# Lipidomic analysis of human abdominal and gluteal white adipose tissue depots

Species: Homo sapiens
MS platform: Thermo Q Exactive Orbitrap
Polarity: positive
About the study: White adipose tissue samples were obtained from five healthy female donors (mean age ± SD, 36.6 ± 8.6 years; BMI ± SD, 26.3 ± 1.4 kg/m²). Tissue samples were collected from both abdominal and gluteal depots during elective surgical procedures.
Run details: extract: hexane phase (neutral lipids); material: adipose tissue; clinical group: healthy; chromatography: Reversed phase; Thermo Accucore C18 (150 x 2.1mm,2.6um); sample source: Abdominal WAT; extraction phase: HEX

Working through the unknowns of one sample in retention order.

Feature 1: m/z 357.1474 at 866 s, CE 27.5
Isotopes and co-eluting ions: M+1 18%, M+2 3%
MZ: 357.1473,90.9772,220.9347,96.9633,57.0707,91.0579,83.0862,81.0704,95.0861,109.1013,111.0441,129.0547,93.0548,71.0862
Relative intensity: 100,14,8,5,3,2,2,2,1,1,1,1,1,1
By mass alone: 111.0441 C6H7O2+, 109.1013 C8H13+, 95.0861 C7H11+, 93.0548 C3H9O3+, 83.0862 C6H11+, 81.0704 C6H9+, 71.0862 C5H11+, 57.0707 C4H9+. Formula: undetermined. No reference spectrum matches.

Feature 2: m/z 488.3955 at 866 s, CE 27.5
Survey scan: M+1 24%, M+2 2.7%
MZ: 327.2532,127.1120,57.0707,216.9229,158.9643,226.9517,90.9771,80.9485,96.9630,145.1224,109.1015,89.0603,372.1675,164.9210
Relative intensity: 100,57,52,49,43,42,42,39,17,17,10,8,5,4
Ion formula C27H54NO6+; adduct and structure open.

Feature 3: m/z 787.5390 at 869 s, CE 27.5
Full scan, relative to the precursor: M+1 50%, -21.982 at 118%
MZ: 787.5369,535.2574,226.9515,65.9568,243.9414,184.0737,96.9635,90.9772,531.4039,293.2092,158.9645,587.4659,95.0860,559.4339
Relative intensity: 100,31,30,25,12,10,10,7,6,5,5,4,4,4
By mass alone: 95.0860 C7H11+. Formula: undetermined. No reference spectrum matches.
